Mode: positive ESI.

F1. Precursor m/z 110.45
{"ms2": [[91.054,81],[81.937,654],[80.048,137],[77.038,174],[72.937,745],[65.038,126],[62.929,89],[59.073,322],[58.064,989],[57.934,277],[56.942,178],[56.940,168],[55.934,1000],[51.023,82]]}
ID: No formula scored well. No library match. Observed at 14.3 min.

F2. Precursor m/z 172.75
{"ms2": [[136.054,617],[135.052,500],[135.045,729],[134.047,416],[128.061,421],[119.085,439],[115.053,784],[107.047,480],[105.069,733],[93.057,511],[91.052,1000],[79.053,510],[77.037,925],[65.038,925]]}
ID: No formula scored well. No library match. Observed at 14.3 min.

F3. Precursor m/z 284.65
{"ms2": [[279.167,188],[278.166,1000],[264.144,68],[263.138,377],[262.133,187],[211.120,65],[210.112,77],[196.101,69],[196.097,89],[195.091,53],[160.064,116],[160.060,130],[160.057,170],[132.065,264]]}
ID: No formula scored well. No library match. Observed at 14.3 min.

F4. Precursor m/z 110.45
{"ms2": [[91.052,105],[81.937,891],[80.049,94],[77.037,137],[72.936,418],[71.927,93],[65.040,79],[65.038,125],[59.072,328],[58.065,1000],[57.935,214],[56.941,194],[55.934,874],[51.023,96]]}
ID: No formula scored well. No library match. Observed at 14.3 min.

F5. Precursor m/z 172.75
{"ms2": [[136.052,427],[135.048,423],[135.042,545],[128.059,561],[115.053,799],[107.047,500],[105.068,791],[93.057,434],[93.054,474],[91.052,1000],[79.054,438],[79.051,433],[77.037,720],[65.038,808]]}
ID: No formula scored well. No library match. Observed at 14.3 min.

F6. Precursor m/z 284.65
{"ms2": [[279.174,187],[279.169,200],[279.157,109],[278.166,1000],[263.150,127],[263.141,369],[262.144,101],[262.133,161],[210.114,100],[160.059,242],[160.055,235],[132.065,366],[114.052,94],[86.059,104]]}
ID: No formula scored well. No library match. Observed at 14.3 min.

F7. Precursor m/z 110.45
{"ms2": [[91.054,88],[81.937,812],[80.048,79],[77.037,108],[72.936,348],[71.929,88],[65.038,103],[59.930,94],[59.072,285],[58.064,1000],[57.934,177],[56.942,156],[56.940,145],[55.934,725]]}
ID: No formula scored well. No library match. Observed at 14.3 min.

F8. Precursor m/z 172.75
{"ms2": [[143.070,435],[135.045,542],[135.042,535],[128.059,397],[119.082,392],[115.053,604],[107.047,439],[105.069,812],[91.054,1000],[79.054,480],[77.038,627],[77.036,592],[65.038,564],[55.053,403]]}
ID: No formula scored well. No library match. Observed at 14.3 min.

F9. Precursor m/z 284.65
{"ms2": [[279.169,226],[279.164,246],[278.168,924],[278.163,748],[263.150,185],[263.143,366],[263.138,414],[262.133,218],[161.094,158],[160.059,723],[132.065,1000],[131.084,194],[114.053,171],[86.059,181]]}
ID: No formula scored well. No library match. Observed at 14.3 min.

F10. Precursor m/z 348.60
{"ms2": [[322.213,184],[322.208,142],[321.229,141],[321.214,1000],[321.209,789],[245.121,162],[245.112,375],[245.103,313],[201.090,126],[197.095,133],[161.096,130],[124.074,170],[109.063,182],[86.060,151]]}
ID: By mass alone: 86.060 C4H8NO+. No formula scored well. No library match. Observed at 14.3 min.

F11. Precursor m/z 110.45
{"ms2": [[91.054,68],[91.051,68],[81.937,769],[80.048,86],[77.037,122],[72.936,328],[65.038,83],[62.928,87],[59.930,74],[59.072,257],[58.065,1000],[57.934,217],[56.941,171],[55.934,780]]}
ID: No formula scored well. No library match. Observed at 14.3 min.

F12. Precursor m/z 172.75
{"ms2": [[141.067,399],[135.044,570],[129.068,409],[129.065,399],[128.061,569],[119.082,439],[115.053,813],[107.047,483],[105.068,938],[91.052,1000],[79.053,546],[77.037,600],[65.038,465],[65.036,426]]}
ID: No formula scored well. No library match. Observed at 14.3 min.

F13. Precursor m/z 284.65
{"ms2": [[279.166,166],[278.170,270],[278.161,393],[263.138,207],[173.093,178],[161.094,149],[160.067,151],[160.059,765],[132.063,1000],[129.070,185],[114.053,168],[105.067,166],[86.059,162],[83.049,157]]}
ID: No formula scored well. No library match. Observed at 14.3 min.

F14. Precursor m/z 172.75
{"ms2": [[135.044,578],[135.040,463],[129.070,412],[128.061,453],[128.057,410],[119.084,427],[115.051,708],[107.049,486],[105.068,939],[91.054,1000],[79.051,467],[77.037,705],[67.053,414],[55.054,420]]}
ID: No formula scored well. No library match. Observed at 14.3 min.

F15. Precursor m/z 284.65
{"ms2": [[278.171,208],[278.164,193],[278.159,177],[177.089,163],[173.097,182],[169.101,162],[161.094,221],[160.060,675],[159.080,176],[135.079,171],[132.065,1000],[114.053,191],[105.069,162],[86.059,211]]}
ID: No formula scored well. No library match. Observed at 14.3 min.

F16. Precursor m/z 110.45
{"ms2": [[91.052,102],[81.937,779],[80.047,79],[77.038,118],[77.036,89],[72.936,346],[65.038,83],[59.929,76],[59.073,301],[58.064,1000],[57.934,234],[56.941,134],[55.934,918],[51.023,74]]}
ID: No formula scored well. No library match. Observed at 14.3 min.

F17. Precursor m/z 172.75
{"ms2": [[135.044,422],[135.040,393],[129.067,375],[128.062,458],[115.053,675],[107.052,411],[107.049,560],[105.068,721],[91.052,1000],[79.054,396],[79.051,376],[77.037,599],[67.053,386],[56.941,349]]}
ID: No formula scored well. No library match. Observed at 14.3 min.

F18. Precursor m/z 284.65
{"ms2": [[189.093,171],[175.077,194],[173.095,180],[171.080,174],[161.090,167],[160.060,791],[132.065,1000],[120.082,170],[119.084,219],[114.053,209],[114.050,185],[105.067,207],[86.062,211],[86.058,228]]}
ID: No formula scored well. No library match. Observed at 14.3 min.

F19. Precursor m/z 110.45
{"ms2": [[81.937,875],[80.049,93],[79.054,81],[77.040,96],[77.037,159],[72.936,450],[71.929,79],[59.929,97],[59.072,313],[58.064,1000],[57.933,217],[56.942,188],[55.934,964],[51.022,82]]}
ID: No formula scored well. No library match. Observed at 14.3 min.

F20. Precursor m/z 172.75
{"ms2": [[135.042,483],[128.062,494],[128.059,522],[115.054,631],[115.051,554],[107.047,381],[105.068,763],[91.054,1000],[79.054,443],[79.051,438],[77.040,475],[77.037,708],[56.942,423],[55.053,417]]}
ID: No formula scored well. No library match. Observed at 14.3 min.

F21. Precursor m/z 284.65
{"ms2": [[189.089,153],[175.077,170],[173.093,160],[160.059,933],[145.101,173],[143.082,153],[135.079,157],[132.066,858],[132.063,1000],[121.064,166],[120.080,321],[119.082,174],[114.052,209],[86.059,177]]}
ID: No formula scored well. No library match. Observed at 14.3 min.

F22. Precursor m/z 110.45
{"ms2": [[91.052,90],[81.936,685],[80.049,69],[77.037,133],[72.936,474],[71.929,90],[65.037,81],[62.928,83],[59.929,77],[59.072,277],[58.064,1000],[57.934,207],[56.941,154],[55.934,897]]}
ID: No formula scored well. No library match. Observed at 14.3 min.

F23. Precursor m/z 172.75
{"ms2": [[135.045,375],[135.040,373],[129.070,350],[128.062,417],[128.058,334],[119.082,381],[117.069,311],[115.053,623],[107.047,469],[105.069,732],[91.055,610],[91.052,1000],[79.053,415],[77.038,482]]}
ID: No formula scored well. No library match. Observed at 14.3 min.

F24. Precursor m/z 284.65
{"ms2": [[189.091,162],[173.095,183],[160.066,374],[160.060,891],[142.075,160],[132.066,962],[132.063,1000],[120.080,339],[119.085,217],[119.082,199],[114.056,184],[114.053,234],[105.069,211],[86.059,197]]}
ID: No formula scored well. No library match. Observed at 14.3 min.

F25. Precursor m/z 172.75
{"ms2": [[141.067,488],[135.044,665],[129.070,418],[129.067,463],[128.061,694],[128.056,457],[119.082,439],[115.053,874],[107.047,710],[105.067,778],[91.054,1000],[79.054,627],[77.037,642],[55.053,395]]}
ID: No formula scored well. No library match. Observed at 14.3 min.

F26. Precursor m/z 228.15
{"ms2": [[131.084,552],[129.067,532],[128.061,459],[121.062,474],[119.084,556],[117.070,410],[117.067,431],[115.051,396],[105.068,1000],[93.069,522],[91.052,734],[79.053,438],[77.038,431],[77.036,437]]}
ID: By mass alone: 117.070 C9H9+, 77.038 C6H5+. No formula scored well. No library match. Observed at 14.3 min.

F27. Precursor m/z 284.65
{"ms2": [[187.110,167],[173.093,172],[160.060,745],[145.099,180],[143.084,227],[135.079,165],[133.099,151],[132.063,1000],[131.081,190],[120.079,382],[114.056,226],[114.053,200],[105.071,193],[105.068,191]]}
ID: No formula scored well. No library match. Observed at 14.3 min.

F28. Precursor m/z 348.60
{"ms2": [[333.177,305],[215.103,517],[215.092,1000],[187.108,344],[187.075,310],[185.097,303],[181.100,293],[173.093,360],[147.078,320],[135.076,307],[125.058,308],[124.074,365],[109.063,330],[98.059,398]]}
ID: No formula scored well. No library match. Observed at 14.3 min.

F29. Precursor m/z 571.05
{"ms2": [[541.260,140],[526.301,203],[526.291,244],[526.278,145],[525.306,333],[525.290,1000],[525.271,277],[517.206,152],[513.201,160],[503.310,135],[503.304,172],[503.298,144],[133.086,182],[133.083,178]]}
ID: No formula scored well. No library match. Observed at 14.4 min.

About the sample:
Source given for the study: Water
Study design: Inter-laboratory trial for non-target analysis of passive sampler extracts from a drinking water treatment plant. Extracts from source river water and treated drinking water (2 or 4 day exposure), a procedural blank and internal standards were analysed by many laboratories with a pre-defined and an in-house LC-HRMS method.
Method: in-house method, reversed-phase LC-HRMS
Material: drinking water passive sampler extract
MassIVE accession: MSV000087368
